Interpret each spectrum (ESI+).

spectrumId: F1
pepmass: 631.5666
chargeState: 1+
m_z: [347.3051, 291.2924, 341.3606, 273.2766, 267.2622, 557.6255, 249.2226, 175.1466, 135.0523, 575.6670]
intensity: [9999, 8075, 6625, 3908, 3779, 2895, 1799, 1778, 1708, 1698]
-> Best ion formula, uncertain: C41H75O4+. Much of the strong signal is not assigned to this ion. RT = 1166 s

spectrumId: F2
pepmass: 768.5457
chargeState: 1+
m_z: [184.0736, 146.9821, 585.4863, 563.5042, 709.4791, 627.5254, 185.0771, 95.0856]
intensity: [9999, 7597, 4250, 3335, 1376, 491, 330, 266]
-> Probably PE 38:5, C43H76NO8P, as [M+H]+. What was isolated is the M+2 isotope of that ion. Confidence 0.79. RT = 1168 s

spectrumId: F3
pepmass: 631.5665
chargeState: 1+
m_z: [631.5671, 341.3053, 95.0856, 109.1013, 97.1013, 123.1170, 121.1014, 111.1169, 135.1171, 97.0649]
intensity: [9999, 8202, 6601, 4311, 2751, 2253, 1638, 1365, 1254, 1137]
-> Ion C41H75O4+, likely [M+H-H2O]+ of C41H76O5; structure open. Class: Glycerolipids. Confidence 0.91. RT = 1174 s.
Peaks: m/z 95.0856 C7H11+ | m/z 97.0649 C6H9O+ | m/z 97.1013 C7H13+ | m/z 109.1013 C8H13+ | m/z 111.1169 C8H15+ | m/z 121.1014 C9H13+ | m/z 123.1170 C9H15+ | m/z 135.1171 C10H15+ | m/z 341.3053 C21H41O3+ | m/z 631.5671 C41H75O4+ (precursor)

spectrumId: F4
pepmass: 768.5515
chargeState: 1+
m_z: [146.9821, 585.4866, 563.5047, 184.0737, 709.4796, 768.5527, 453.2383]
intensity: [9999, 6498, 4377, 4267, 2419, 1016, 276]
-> Ion C41H80NNaO8P+, likely [M+Na]+ of C41H80NO8P; structure open. Confidence 0.74. RT = 1177 s.
Peaks: m/z 146.9821 C2H5NaO4P+ | m/z 563.5047 C36H67O4+ | m/z 585.4866 C36H66NaO4+ | m/z 709.4796 C38H71NaO8P+ (C3H9N lost) | m/z 768.5527 C41H80NNaO8P+ (precursor)

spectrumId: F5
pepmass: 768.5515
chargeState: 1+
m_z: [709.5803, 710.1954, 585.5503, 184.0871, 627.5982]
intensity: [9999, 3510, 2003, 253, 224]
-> Best ion formula, uncertain: C41H80NNaO8P+. This scan alone may not settle the call. RT = 1177 s

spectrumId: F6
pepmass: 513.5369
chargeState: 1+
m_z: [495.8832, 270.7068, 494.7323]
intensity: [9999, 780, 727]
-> Reads as inorganic or metal-containing ion. This scan alone may not settle the call. Confidence 0.77. RT = 1187 s

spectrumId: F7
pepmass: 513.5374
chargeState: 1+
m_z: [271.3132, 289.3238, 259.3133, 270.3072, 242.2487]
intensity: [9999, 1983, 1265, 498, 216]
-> Reads as inorganic or metal-containing ion. This scan alone may not settle the call. Confidence 0.78. RT = 1196 s

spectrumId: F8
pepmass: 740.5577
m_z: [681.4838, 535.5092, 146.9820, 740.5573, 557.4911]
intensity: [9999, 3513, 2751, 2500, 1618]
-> A weak lead: PC O-32:1, C40H80NO7P, [M+Na]+. Confidence 0.55. RT = 1205 s.
Peaks: m/z 146.9820 C2H5NaO4P+ | m/z 535.5092 C35H67O3+ | m/z 557.4911 C35H66NaO3+ | m/z 681.4838 C37H71NaO7P+ (C3H9N lost) | m/z 740.5573 C40H80NNaO7P+ (precursor)

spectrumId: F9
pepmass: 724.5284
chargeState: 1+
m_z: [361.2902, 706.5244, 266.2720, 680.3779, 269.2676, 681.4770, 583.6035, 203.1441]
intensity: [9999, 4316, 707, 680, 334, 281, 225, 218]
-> Best ion formula, uncertain: C41H75NO7P+. This scan alone may not settle the call. Confidence 0.81. RT = 1214 s.
Peaks: m/z 361.2902 C27H37+

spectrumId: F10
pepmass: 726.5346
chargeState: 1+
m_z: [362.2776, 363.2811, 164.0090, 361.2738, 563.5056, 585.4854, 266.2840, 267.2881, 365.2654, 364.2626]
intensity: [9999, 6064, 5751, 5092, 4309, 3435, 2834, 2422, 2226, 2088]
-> Best ion formula, uncertain: C41H75NO7P+. What was isolated is the M+2 isotope of that ion. Confidence 0.87. RT = 1217 s

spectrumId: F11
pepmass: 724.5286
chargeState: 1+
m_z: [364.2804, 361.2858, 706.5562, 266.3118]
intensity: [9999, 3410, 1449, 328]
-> Best ion formula, uncertain: C41H75NO7P+. This scan alone may not settle the call. RT = 1223 s

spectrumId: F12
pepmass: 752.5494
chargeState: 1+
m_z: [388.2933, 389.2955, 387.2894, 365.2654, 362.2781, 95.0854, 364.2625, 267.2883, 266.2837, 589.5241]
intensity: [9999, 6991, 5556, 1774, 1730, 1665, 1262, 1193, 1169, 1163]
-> Low-mass fragments fit 95.0854 C7H11+. No formula scored well. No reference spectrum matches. RT = 1225 s

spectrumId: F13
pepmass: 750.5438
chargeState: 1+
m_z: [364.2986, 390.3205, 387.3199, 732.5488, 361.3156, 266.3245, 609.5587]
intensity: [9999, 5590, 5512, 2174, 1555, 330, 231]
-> Best ion formula, uncertain: C43H77NO7P+. RT = 1229 s

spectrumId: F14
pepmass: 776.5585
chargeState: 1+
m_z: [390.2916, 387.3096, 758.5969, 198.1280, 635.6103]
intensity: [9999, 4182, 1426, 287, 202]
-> Ion formula C45H79NO7P+; adduct and structure open. Class: Glycerophospholipids. This scan alone may not settle the call. Confidence 0.97. RT = 1233 s

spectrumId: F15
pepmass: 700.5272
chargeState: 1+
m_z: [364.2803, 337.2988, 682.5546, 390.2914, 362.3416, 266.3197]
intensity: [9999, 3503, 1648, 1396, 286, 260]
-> Best ion formula, uncertain: C39H75NO7P+. This scan alone may not settle the call. RT = 1236 s

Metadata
Organism: Homo sapiens
MS platform: LTQ Orbitrap Velos
Treatment: viral protein orf9b plasmid
Strain: HEK293T
Material: cells
Time: 48 h
Data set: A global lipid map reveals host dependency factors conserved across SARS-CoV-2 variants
